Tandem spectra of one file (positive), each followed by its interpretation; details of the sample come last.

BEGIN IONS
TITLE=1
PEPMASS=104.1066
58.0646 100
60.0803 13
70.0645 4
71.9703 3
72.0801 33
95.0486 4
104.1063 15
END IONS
[M]+ of C5H14NO; a weak lead is Choline, C[N+](C)(C)CCO or something close to it. Class: Organonitrogen compounds. (p = 0.60). It comes off at 12.7 min.
Chance of each structure for C5H14NO [M]+: Choline, C[N+](C)(C)CCO, p=44% | other, p=56%
Peak assignments: 58.0646 = C3H8N+ (C2H6O lost) | 60.0803 = C3H10N+ (C2H4O lost) | 72.0801 = C4H10N+ (CH4O lost) | 104.1063 = precursor

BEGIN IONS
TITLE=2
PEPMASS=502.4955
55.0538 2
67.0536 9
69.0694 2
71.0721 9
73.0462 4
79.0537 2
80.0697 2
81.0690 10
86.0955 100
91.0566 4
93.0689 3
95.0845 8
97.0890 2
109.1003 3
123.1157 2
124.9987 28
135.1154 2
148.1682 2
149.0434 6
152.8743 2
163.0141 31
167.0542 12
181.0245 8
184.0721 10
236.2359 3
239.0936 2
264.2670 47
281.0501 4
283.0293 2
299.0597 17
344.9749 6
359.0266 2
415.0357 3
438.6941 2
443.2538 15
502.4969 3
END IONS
Ion C34H64NO+, likely [M+H-2H2O]+ of C34H67NO3; structure open. (p = 0.76). It comes off at 12.7 min.
Peak assignments: 67.0536 = C5H7+ | 81.0690 = C6H9+ | 86.0955 = C5H12N+ | 95.0845 = C7H11+ | 264.2670 = C18H34N+ | 502.4969 = precursor

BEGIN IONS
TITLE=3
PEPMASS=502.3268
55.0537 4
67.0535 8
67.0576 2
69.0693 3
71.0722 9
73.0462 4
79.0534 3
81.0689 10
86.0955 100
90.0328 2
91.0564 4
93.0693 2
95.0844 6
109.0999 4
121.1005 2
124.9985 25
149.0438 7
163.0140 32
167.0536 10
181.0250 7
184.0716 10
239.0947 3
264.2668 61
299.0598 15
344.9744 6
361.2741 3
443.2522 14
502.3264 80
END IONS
Tentative composition C26H49NO6P+. Another ion of the same compound would help confirm this. (p = 0.79). It comes off at 12.7 min.
Peak assignments: 55.0537 = C4H7+ | 67.0535 = C5H7+ | 81.0689 = C6H9+ | 86.0955 = C5H12N+ | 95.0844 = C7H11+ | 109.0999 = C8H13+ | 124.9985 = C2H6O4P+ | 163.0140 = C5H8O4P+ | 181.0250 = C5H10O5P+ | 184.0716 = C5H15NO4P+ | 264.2668 = C18H34N+ | 443.2522 = C23H40O6P+ (C3H9N lost) | 502.3264 = precursor

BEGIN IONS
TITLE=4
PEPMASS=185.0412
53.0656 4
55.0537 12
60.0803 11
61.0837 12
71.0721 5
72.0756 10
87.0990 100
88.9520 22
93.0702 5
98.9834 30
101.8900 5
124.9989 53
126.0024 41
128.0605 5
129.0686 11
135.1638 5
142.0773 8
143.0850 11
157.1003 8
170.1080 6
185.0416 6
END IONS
Small ions: 55.0537 C4H7+. It comes off at 12.9 min.

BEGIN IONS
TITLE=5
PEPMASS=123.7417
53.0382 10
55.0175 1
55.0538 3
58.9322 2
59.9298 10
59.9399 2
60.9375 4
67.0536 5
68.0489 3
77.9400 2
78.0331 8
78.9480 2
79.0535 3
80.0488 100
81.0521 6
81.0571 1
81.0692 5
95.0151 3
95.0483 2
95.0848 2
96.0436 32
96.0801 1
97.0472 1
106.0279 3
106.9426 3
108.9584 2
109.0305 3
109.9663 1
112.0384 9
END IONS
No confident match or formula. It comes off at 12.8 min.

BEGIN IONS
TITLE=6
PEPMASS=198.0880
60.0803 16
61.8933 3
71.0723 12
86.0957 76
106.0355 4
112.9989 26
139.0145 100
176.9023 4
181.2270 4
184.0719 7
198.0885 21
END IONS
Ion formula C6H17NO4P+; adduct and structure open. (p = 1.00). It comes off at 12.7 min.
Chance of each structure for C6H16NO4P [M+H]+: 2-[hydroxy(methoxy)phosphoryl]oxyethyl-trimethylazanium, COP(=O)([O-])OCC[N+](C)(C)C, p=30% | other, p=70%
Peak assignments: 60.0803 = C3H10N+ | 86.0957 = C5H12N+ | 112.9989 = CH6O4P+ (C5H11N lost) | 139.0145 = C3H8O4P+ (C3H9N lost) | 184.0719 = C5H15NO4P+ (CH2 lost) | 198.0885 = precursor

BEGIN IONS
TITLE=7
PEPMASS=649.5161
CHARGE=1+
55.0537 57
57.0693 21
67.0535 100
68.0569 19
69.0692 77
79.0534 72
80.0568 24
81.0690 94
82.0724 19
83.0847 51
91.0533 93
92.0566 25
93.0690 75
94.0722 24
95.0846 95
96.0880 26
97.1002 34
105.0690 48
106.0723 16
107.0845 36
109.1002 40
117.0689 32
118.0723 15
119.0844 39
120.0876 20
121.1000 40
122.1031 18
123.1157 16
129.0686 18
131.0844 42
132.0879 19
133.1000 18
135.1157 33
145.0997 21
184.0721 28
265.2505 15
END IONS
Ion C43H69O4+, likely [M+H-H2O]+ of C43H70O5; structure open. Class: Glycerolipids. (p = 0.85). It comes off at 12.8 min.
Peak assignments: 55.0537 = C4H7+ | 57.0693 = C4H9+ | 67.0535 = C5H7+ | 69.0692 = C5H9+ | 79.0534 = C6H7+ | 81.0690 = C6H9+ | 83.0847 = C6H11+ | 91.0533 = C7H7+ | 93.0690 = C7H9+ | 95.0846 = C7H11+ | 97.1002 = C7H13+ | 105.0690 = C8H9+ | 107.0845 = C8H11+ | 109.1002 = C8H13+ | 117.0689 = C9H9+ | 119.0844 = C9H11+ | 121.1000 = C9H13+ | 123.1157 = C9H15+ | 129.0686 = C10H9+ | 131.0844 = C10H11+ | 133.1000 = C10H13+ | 135.1157 = C10H15+ | 145.0997 = C11H13+ | 184.0721 = C9H12O4+• | 265.2505 = C18H33O+

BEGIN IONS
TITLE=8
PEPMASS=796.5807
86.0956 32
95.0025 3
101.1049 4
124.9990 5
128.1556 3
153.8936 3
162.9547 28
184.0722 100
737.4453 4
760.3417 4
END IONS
Tentative composition C45H83NO8P+. Class: Glycerophospholipids. (p = 0.88). It comes off at 12.8 min.
Peak assignments: 86.0956 = C5H12N+ | 124.9990 = C2H6O4P+ | 184.0722 = C5H15NO4P+

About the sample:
MS platform: Orbitrap Fusion Lumos
Run details: run type: blank; method: C18 HSS T3, positive mode
Project: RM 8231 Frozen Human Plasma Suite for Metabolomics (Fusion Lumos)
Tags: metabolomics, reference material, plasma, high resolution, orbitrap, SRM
